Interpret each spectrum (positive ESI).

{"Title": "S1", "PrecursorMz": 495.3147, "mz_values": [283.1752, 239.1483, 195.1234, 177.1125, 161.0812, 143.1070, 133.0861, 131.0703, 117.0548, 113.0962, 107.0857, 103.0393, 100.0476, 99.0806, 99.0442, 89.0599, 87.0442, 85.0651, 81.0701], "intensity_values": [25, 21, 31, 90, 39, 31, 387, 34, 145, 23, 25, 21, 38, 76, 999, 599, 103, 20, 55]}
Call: Small ions: 133.0861 C6H13O3+, 117.0548 C5H9O3+, 99.0806 C6H11O+, 99.0442 C5H7O2+, 89.0599 C4H9O2+, 87.0442 C4H7O2+, 81.0701 C6H9+. Possible markers: 133.0861 (polyethylene glycol unit), 89.0599 (polyethylene glycol unit). Eluted at 390 s.

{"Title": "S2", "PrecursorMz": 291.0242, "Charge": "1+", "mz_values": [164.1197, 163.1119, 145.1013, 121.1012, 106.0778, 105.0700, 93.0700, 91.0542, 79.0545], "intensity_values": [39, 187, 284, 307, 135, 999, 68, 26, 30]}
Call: No confident match or formula. Eluted at 381 s.

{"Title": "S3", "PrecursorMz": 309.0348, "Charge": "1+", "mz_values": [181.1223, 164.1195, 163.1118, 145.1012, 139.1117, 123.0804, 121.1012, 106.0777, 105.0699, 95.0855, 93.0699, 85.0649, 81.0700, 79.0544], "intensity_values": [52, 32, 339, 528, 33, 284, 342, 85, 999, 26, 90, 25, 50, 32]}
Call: Small ions: 105.0699 C8H9+, 93.0699 C7H9+, 81.0700 C6H9+. Candidate ion formulas, none certain: C15H14ClO3S+ (score 0.23, explains 81%). Eluted at 382 s.

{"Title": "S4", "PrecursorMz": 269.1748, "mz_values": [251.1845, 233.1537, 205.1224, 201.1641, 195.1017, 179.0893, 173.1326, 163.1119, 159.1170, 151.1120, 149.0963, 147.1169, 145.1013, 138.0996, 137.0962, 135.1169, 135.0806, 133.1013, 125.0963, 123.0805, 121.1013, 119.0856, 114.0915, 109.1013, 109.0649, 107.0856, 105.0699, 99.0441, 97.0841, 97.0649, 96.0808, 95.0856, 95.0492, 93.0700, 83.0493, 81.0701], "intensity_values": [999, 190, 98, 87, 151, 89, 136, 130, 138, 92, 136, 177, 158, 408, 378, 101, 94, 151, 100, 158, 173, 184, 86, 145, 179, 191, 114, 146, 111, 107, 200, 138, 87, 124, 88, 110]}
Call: C15H25O4+; most likely C15H24O4 as [M+H]+. No structure assigned. Eluted at 393 s.
Fragment ions: m/z 81.0701 C6H9+ (loss of C9H16O4); m/z 83.0493 C5H7O+ (loss of C10H18O3); m/z 93.0700 C7H9+ (loss of C8H16O4); m/z 95.0492 C6H7O+ (loss of C9H18O3); m/z 95.0856 C7H11+ (loss of C8H14O4); m/z 97.0649 C6H9O+ (loss of C9H16O3); m/z 99.0441 C5H7O2+ (loss of C10H18O2); m/z 105.0699 C8H9+ (loss of C7H16O4); m/z 107.0856 C8H11+ (loss of C7H14O4); m/z 109.0649 C7H9O+ (loss of C8H16O3); m/z 109.1013 C8H13+ (loss of C7H12O4); m/z 119.0856 C9H11+ (loss of C6H14O4); m/z 121.1013 C9H13+ (loss of C6H12O4); m/z 123.0805 C8H11O+ (loss of C7H14O3); m/z 125.0963 C8H13O+ (loss of C7H12O3); m/z 133.1013 C10H13+ (loss of C5H12O4); m/z 135.0806 C9H11O+ (loss of C6H14O3); m/z 135.1169 C10H15+ (loss of C5H10O4); m/z 137.0962 C9H13O+ (loss of C6H12O3); m/z 145.1013 C11H13+ (loss of C4H12O4); m/z 147.1169 C11H15+ (loss of C4H10O4); m/z 149.0963 C10H13O+ (loss of C5H12O3); m/z 151.1120 C10H15O+ (loss of C5H10O3); m/z 159.1170 C12H15+ (loss of C3H10O4); m/z 163.1119 C11H15O+ (loss of C4H10O3); m/z 173.1326 C13H17+ (loss of C2H8O4); m/z 195.1017 C11H15O3+ (loss of C4H10O); m/z 205.1224 C13H17O2+ (loss of C2H8O2); m/z 233.1537 C15H21O2+ (loss of 2 H2O)

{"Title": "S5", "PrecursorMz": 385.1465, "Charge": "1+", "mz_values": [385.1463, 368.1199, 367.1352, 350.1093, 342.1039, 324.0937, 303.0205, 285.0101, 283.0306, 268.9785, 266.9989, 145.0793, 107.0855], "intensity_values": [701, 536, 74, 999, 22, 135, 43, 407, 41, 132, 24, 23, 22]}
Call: Tentative composition C16H26NaO9+. This scan alone may not settle the call. Eluted at 392 s.

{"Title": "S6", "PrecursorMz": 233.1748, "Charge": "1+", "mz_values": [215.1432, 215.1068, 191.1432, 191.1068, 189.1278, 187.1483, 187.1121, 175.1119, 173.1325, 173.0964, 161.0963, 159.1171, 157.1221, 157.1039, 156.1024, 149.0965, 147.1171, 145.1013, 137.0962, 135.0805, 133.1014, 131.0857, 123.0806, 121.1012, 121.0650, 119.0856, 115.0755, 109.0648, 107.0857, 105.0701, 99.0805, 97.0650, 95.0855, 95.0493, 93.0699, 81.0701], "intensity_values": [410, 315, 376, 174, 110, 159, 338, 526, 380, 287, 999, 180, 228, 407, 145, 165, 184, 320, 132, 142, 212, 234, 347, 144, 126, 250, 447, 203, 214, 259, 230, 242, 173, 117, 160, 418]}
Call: Tentative composition C12H25O4+. Eluted at 385 s.
Fragment ions: m/z 81.0701 C6H9+ (loss of C6H16O4); m/z 93.0699 C7H9+ (loss of C5H16O4); m/z 95.0493 C6H7O+ (loss of C6H18O3); m/z 95.0855 C7H11+ (loss of C5H14O4); m/z 97.0650 C6H9O+ (loss of C6H16O3); m/z 99.0805 C6H11O+ (loss of C6H14O3); m/z 105.0701 C8H9+ (loss of C4H16O4); m/z 107.0857 C8H11+ (loss of C4H14O4); m/z 109.0648 C7H9O+ (loss of C5H16O3); m/z 115.0755 C6H11O2+ (loss of C6H14O2); m/z 119.0856 C9H11+ (loss of C3H14O4); m/z 121.0650 C8H9O+ (loss of C4H16O3); m/z 121.1012 C9H13+ (loss of C3H12O4); m/z 123.0806 C8H11O+ (loss of C4H14O3); m/z 131.0857 C10H11+ (loss of C2H14O4); m/z 133.1014 C10H13+ (loss of C2H12O4); m/z 135.0805 C9H11O+ (loss of C3H14O3); m/z 137.0962 C9H13O+ (loss of C3H12O3); m/z 145.1013 C11H13+ (loss of CH12O4); m/z 147.1171 C11H15+ (loss of CH10O4); m/z 149.0965 C10H13O+ (loss of C2H12O3); m/z 157.1221 C9H17O2+ (loss of C3H8O2)

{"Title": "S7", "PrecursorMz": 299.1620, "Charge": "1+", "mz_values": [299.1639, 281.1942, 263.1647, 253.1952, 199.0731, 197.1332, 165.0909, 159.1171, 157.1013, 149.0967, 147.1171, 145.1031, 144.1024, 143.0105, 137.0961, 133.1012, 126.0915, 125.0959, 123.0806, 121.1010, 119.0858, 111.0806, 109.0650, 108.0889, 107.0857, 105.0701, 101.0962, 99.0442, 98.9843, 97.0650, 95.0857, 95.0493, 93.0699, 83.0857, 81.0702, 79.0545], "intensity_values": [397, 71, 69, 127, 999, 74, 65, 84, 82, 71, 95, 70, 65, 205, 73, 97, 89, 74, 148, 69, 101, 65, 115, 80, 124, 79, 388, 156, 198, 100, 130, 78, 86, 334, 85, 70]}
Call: Tentatively Bis(2-butoxyethyl) hydrogen phosphate, CCCCOCCOP(=O)(O)OCCOCCCC (C12H27O6P, [M+H]+). Likely class: Organic phosphoric acids and derivatives. Eluted at 397 s.
Fragment ions: m/z 79.0545 C6H7+; m/z 81.0702 C6H9+; m/z 83.0857 C6H11+; m/z 93.0699 C7H9+; m/z 95.0493 C6H7O+; m/z 95.0857 C7H11+; m/z 97.0650 C6H9O+; m/z 98.9843 H4O4P+; m/z 99.0442 C5H7O2+; m/z 101.0962 C6H13O+ (loss of C6H15O5P); m/z 105.0701 C8H9+ (loss of C4H19O6P); m/z 107.0857 C8H11+ (loss of C4H17O6P); m/z 109.0650 C7H9O+ (loss of C5H19O5P); m/z 111.0806 C7H11O+ (loss of C5H17O5P); m/z 119.0858 C9H11+ (loss of C3H17O6P); m/z 121.1010 C9H13+ (loss of C3H15O6P); m/z 123.0806 C8H11O+ (loss of C4H17O5P); m/z 125.0959 C8H13O+ (loss of C4H15O5P); m/z 133.1012 C10H13+ (loss of C2H15O6P); m/z 137.0961 C9H13O+ (loss of C3H15O5P); m/z 143.0105 C2H8O5P+ (loss of C10H20O); m/z 147.1171 C11H15+ (loss of CH13O6P); m/z 149.0967 C10H13O+ (loss of C2H15O5P); m/z 157.1013 C12H13+ (loss of H15O6P); m/z 159.1171 C12H15+ (loss of H13O6P); m/z 165.0909 C10H13O2+ (loss of C2H15O4P); m/z 199.0731 C6H16O5P+ (loss of C6H12O); m/z 299.1639 C12H28O6P+ precursor
Candidates for C12H27O6P [M+H]+, with the chance of each: Bis(2-butoxyethyl) hydrogen phosphate, CCCCOCCOP(=O)(O)OCCOCCCC 0.58; other 0.42

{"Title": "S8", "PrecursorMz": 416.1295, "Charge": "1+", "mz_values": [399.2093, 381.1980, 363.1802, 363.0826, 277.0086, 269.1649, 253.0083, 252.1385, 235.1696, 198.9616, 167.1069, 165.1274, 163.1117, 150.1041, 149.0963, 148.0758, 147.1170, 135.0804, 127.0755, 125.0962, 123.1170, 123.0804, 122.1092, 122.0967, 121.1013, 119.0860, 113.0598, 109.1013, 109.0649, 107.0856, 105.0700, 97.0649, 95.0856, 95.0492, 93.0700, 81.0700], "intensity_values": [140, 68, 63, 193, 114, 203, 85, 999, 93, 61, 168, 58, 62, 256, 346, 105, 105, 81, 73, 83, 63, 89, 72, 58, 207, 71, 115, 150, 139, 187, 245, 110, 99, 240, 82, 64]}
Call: Small ions: 167.1069 C10H15O2+, 165.1274 C11H17O+, 163.1117 C11H15O+, 149.0963 C10H13O+, 147.1170 C11H15+, 135.0804 C9H11O+, 127.0755 C7H11O2+, 125.0962 C8H13O+, 123.1170 C9H15+, 123.0804 C8H11O+, 122.0967 C8H12N+, 121.1013 C9H13+, 119.0860 C9H11+, 113.0598 C6H9O2+, 109.1013 C8H13+, 109.0649 C7H9O+, 107.0856 C8H11+, 105.0700 C8H9+, 97.0649 C6H9O+, 95.0856 C7H11+, 95.0492 C6H7O+, 93.0700 C7H9+, 81.0700 C6H9+. Eluted at 396 s.

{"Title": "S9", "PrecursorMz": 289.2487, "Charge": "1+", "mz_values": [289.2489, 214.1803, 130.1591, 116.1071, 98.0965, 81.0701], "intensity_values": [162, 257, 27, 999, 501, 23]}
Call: C15H33N2O3+; most likely C15H32N2O3 as [M+H]+. No structure assigned. Eluted at 402 s.
Fragment ions: m/z 98.0965 C6H12N+ (loss of C9H21NO3); m/z 116.1071 C6H14NO+ (loss of C9H19NO2); m/z 214.1803 C12H24NO2+ (loss of C3H9NO); m/z 289.2489 C15H33N2O3+ precursor

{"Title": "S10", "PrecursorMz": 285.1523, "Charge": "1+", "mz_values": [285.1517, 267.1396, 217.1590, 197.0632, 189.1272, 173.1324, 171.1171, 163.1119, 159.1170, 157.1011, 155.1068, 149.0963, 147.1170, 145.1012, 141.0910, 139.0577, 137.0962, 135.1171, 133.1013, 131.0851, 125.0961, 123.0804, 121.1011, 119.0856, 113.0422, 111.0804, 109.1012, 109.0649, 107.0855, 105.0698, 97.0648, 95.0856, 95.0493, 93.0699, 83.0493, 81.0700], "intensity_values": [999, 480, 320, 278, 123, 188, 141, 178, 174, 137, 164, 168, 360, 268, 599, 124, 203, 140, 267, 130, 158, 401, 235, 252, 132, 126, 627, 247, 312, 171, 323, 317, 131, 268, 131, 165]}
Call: C15H25O3S+; most likely C15H24O3S as [M+H]+. No structure assigned. This scan alone may not settle the call. Eluted at 389 s.
Fragment ions: m/z 81.0700 C6H9+; m/z 83.0493 C5H7O+; m/z 93.0699 C7H9+ (loss of C8H16O3S); m/z 95.0493 C6H7O+ (loss of C9H18O2S); m/z 95.0856 C7H11+ (loss of C8H14O3S); m/z 97.0648 C6H9O+ (loss of C9H16O2S); m/z 105.0698 C8H9+ (loss of C7H16O3S); m/z 107.0855 C8H11+ (loss of C7H14O3S); m/z 109.0649 C7H9O+ (loss of C8H16O2S); m/z 109.1012 C8H13+ (loss of C7H12O3S); m/z 111.0804 C7H11O+ (loss of C8H14O2S); m/z 113.0422 C6H9S+ (loss of C9H16O3); m/z 119.0856 C9H11+ (loss of C6H14O3S); m/z 121.1011 C9H13+ (loss of C6H12O3S); m/z 123.0804 C8H11O+ (loss of C7H14O2S); m/z 125.0961 C8H13O+ (loss of C7H12O2S); m/z 131.0851 C10H11+ (loss of C5H14O3S); m/z 133.1013 C10H13+ (loss of C5H12O3S); m/z 135.1171 C10H15+ (loss of C5H10O3S); m/z 137.0962 C9H13O+ (loss of C6H12O2S); m/z 139.0577 C8H11S+ (loss of C7H14O3); m/z 141.0910 C8H13O2+ (loss of C7H12OS); m/z 145.1012 C11H13+ (loss of C4H12O3S); m/z 147.1170 C11H15+ (loss of C4H10O3S); m/z 149.0963 C10H13O+ (loss of C5H12O2S); m/z 155.1068 C9H15O2+ (loss of C6H10OS); m/z 157.1011 C12H13+ (loss of C3H12O3S); m/z 159.1170 C12H15+ (loss of C3H10O3S); m/z 163.1119 C11H15O+ (loss of C4H10O2S); m/z 171.1171 C13H15+ (loss of C2H10O3S); m/z 173.1324 C13H17+ (loss of C2H8O3S); m/z 189.1272 C13H17O+ (loss of C2H8O2S); m/z 197.0632 C10H13O2S+ (loss of C5H12O); m/z 217.1590 C15H21O+ (loss of H4O2S); m/z 285.1517 C15H25O3S+ precursor

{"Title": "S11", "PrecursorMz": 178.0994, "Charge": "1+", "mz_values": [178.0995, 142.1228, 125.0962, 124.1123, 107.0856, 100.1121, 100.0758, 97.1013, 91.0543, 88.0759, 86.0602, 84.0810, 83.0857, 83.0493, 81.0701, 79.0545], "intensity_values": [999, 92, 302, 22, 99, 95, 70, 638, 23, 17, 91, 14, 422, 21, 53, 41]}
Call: Tentatively 8-chlorooctanamide, NC(=O)CCCCCCCCl (C8H16ClNO, [M+H]+). Eluted at 404 s.
Fragment ions: m/z 79.0545 C6H7+ (loss of C2H10ClNO); m/z 81.0701 C6H9+ (loss of C2H8ClNO); m/z 83.0857 C6H11+ (loss of C2H6ClNO); m/z 86.0602 C4H8NO+ (loss of C4H9Cl); m/z 97.1013 C7H13+ (loss of CH4ClNO); m/z 100.0758 C5H10NO+ (loss of C3H7Cl); m/z 100.1121 C6H14N+ (loss of C2H3ClO); m/z 142.1228 C8H16NO+ (loss of HCl); m/z 178.0995 C8H17ClNO+ precursor
Candidates for C8H16ClNO [M+H]+, with the chance of each: 8-chlorooctanamide, NC(=O)CCCCCCCCl 0.64; other 0.36

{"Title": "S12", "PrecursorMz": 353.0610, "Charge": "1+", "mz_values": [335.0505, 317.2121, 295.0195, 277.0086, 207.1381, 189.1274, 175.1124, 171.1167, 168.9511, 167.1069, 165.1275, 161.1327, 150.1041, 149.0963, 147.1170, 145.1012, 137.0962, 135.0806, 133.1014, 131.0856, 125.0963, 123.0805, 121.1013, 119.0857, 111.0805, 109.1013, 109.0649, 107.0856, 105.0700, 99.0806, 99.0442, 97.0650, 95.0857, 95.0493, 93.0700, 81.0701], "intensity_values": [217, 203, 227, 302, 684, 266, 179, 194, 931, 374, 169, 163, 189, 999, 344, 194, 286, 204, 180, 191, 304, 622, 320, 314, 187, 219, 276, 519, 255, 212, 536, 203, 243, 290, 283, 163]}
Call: Mass differences fit H2O to 335.0505. Small ions: 149.0963 C10H13O+, 147.1170 C11H15+, 145.1012 C11H13+, 137.0962 C9H13O+, 135.0806 C9H11O+, 133.1014 C10H13+, 131.0856 C10H11+, 125.0963 C8H13O+, 123.0805 C8H11O+, 121.1013 C9H13+, 119.0857 C9H11+, 111.0805 C7H11O+, 109.1013 C8H13+, 109.0649 C7H9O+, 107.0856 C8H11+, 105.0700 C8H9+, 99.0806 C6H11O+, 99.0442 C5H7O2+, 97.0650 C6H9O+, 95.0857 C7H11+, 95.0493 C6H7O+, 93.0700 C7H9+, 81.0701 C6H9+. Eluted at 385 s.

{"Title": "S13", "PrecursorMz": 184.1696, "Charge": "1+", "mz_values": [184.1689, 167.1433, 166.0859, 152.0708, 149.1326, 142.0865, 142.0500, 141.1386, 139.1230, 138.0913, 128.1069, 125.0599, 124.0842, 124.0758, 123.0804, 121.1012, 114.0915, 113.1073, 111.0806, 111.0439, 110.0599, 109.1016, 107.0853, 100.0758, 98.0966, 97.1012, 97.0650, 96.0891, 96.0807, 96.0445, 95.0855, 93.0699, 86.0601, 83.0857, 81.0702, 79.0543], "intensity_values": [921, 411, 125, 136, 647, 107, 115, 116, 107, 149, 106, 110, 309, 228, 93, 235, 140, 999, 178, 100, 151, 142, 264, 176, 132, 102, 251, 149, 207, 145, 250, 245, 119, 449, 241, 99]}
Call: Ion formula C11H22NO+; adduct and structure open. Eluted at 403 s.
Fragment ions: m/z 79.0543 C6H7+ (loss of C5H15NO); m/z 81.0702 C6H9+ (loss of C5H13NO); m/z 83.0857 C6H11+ (loss of C5H11NO); m/z 86.0601 C4H8NO+ (loss of C7H14); m/z 93.0699 C7H9+ (loss of C4H13NO); m/z 95.0855 C7H11+ (loss of C4H11NO); m/z 96.0807 C6H10N+ (loss of C5H12O); m/z 97.0650 C6H9O+ (loss of C5H13N); m/z 97.1012 C7H13+ (loss of C4H9NO); m/z 98.0966 C6H12N+ (loss of C5H10O); m/z 100.0758 C5H10NO+ (loss of C6H12); m/z 107.0853 C8H11+ (loss of C3H11NO); m/z 109.1016 C8H13+ (loss of C3H9NO); m/z 111.0806 C7H11O+ (loss of C4H11N); m/z 114.0915 C6H12NO+ (loss of C5H10); m/z 121.1012 C9H13+ (loss of C2H9NO); m/z 128.1069 C7H14NO+ (loss of C4H8); m/z 149.1326 C11H17+ (loss of H2O + NH3); m/z 167.1433 C11H19O+ (loss of NH3); m/z 184.1689 C11H22NO+ precursor
Candidates for C11H23NO2 [M+H-H2O]+, with the chance of each: 3-hydroxyundecanamide, CCCCCCCCC(O)CC(N)=O 0.05; other 0.95

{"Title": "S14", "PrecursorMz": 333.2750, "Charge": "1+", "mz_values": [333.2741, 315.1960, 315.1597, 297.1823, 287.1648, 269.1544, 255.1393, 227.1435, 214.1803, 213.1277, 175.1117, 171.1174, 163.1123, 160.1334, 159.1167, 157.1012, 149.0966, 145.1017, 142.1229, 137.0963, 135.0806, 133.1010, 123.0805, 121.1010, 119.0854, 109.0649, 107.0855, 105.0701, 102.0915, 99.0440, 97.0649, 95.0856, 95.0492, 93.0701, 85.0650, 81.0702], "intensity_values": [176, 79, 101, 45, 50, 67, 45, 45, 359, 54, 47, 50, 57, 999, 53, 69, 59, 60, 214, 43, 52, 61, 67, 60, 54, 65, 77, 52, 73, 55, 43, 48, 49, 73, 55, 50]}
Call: Candidate ion formulas, none certain: C17H37N2O4+ (score 0.50, explains 87%). If C17H37N2O4+: fragment formulas: 214.1803 C12H24NO2+, 175.1117 C12H15O+, 171.1174 C13H15+, 163.1123 C11H15O+, 160.1334 C8H18NO2+, 159.1167 C12H15+, 157.1012 C12H13+, 149.0966 C10H13O+, 145.1017 C11H13+, 142.1229 C8H16NO+, 137.0963 C9H13O+, 135.0806 C9H11O+, 133.1010 C10H13+, 123.0805 C8H11O+, 121.1010 C9H13+, 119.0854 C9H11+, 109.0649 C7H9O+, 107.0855 C8H11+, 105.0701 C8H9+, 102.0915 C5H12NO+, 99.0440 C5H7O2+, 97.0649 C6H9O+, 95.0856 C7H11+, 95.0492 C6H7O+, 93.0701 C7H9+, 85.0650 C5H9O+, 81.0702 C6H9+. Eluted at 394 s.

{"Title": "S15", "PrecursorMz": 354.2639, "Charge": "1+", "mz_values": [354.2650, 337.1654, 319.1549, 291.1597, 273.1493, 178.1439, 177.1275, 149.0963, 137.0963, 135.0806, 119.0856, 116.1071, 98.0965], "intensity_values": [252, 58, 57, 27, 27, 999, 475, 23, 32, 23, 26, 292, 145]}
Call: C20H36NO4+; most likely C20H35NO4 as [M+H]+. No structure assigned. Eluted at 401 s.
Fragment ions: m/z 98.0965 C6H12N+; m/z 116.1071 C6H14NO+; m/z 177.1275 C12H17O+ (loss of C8H19NO3); m/z 178.1439 C8H20NO3+ (loss of C12H16O); m/z 354.2650 C20H36NO4+ precursor

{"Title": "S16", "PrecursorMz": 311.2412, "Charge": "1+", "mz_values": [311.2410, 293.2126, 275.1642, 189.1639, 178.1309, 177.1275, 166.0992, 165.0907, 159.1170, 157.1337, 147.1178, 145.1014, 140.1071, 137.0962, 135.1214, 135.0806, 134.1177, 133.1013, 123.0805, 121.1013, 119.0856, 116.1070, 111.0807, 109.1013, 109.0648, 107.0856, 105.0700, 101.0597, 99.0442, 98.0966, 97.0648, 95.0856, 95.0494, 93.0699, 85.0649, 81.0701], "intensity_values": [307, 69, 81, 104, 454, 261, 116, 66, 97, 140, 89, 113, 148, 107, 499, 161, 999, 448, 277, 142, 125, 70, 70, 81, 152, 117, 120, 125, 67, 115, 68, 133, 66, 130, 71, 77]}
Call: C18H32NO3+; most likely C18H31NO3 as [M+H]+. No structure assigned. The selected precursor is its M+1 isotope peak. Eluted at 384 s.

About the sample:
Source given for the study: environmental samples
Instrument: Q Exactive
Study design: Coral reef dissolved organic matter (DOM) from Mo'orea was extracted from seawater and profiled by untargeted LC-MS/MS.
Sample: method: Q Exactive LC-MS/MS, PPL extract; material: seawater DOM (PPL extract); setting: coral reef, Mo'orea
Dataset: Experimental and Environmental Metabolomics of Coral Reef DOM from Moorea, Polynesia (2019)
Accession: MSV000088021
